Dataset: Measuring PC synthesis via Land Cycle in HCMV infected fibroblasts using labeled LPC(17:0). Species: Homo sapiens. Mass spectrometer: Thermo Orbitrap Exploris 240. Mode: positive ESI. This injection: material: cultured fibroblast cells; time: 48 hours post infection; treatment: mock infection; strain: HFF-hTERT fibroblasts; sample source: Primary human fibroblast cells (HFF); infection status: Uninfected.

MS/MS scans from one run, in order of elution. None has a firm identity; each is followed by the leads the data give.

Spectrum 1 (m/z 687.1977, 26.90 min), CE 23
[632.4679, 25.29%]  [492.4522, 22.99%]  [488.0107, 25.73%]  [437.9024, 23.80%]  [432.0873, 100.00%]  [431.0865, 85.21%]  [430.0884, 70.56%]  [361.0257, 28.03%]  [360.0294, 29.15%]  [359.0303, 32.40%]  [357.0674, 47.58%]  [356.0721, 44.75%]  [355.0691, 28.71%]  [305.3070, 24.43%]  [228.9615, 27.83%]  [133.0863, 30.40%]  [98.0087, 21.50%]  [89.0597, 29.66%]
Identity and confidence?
Not annotated.

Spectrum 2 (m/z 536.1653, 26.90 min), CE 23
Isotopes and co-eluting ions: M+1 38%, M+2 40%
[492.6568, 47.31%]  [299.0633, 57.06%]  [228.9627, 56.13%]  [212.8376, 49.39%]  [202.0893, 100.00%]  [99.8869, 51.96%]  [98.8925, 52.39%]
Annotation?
Likely siloxane background ion. A better scan would help confirm this. Estimated probability 0.93.

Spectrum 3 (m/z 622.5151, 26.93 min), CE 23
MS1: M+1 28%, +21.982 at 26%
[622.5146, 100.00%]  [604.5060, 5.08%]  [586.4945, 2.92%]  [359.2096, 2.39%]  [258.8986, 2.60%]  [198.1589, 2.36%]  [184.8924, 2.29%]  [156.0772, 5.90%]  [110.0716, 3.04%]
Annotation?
Likely inorganic or metal-containing ion. A better scan would help confirm this. Estimated probability 0.78.

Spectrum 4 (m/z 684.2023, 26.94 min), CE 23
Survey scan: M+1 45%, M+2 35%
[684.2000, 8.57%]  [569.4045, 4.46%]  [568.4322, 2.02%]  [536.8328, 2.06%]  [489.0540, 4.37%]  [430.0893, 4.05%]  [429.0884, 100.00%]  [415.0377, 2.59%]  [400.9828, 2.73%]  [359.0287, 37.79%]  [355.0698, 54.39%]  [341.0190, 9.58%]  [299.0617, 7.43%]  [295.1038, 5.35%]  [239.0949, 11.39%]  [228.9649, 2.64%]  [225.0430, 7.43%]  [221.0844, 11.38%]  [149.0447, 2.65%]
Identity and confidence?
Likely siloxane background ion. Estimated probability 0.95.

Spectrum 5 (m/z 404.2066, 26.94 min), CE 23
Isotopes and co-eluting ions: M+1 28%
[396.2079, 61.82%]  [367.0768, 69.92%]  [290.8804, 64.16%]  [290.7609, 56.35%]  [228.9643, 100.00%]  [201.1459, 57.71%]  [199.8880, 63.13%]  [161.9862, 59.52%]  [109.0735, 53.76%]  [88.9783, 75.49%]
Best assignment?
Ion formula probably C22H30NO6+. A better scan would help confirm this. Some main peaks are unassigned, so the spectrum may be mixed.

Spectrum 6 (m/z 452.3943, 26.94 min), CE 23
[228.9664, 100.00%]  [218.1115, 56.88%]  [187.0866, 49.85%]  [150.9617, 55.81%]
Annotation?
Ion formula probably C24H54NO6+. A better scan would help confirm this. Some main peaks are unassigned, so the spectrum may be mixed.

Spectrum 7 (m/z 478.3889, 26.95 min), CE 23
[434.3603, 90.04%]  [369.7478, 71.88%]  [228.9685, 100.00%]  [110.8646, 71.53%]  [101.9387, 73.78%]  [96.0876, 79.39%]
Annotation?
Ion formula probably C29H52NO4+. A better scan would help confirm this. Some main peaks are unassigned, so the spectrum may be mixed. The spectrum may be mixed.

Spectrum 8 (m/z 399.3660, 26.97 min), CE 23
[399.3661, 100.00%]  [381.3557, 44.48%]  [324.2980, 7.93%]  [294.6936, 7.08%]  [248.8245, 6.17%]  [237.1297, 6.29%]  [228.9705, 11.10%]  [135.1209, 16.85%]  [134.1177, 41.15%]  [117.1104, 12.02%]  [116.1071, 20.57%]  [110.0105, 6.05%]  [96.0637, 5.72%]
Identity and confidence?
The ion is C24H48NO3+. The selected precursor is its M+1 isotope peak. The spectrum may be mixed.

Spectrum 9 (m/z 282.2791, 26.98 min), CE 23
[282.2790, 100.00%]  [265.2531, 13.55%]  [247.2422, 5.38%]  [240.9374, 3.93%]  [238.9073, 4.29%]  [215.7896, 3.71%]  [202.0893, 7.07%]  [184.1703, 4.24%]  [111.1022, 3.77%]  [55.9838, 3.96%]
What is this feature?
The ion is C18H36NO+. Possibly formed in the source. The spectrum may be mixed.

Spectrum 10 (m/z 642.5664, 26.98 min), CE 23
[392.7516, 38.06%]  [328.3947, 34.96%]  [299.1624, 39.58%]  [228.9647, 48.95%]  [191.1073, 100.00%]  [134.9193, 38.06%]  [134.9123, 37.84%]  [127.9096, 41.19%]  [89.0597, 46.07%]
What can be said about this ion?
Ion formula probably C38H76NO6+. Some main peaks are unassigned, so the spectrum may be mixed. The spectrum may be mixed.

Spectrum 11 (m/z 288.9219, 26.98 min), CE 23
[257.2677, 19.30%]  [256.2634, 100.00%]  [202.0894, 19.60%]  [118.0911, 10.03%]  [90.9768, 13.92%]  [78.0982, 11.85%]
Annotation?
Likely inorganic or metal-containing ion. A better scan would help confirm this. Estimated probability 0.78.

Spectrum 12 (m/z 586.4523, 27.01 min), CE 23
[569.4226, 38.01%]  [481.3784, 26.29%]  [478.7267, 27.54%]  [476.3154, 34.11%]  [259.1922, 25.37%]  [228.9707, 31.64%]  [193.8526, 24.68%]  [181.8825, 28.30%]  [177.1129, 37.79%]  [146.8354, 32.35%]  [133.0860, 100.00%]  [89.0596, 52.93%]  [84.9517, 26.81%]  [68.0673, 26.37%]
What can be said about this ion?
Ion formula probably C29H64NO10+. The spectrum may be mixed.

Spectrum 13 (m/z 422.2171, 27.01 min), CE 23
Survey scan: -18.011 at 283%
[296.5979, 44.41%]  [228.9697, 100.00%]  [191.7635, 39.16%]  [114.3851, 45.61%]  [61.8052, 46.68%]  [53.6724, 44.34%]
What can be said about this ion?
Ion formula probably C22H32NO7+. This ion alone may not settle the call. Some main peaks are unassigned, so the spectrum may be mixed.

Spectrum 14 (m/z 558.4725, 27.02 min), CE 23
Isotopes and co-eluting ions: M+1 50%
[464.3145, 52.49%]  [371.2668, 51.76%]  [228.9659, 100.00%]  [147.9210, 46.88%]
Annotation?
Ion formula probably C32H64NO6+. A better scan would help confirm this. Some main peaks are unassigned, so the spectrum may be mixed.

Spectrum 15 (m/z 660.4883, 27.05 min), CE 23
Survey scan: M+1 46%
[228.9679, 55.32%]  [219.1943, 35.82%]  [191.9149, 32.89%]  [182.0845, 30.71%]  [181.9337, 36.38%]  [177.1126, 45.46%][C8H17O4+]  [133.0861, 90.04%][C6H13O3+]  [89.0598, 100.00%][C4H9O2+]
What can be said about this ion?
Ion C32H70NO12+, likely [M+NH4]+ of C32H66O12; structure open. Estimated probability 0.74.
Candidates for C32H66O12 [M+NH4]+, with the chance of each: CCCCCCCCCCOCCOCCOCCOCCOCCOCCOCCOCCOCCOCCOCCO: 0.42 | none of these: 0.58

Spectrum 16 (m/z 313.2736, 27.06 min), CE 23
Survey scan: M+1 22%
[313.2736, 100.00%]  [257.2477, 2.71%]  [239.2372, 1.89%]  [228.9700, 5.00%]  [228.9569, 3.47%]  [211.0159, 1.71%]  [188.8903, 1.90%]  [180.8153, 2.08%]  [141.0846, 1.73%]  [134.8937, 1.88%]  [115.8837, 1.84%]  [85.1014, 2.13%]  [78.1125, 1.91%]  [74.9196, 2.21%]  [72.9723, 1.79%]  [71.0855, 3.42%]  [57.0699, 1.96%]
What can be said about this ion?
The ion is C19H37O3+. A better scan would help confirm this.
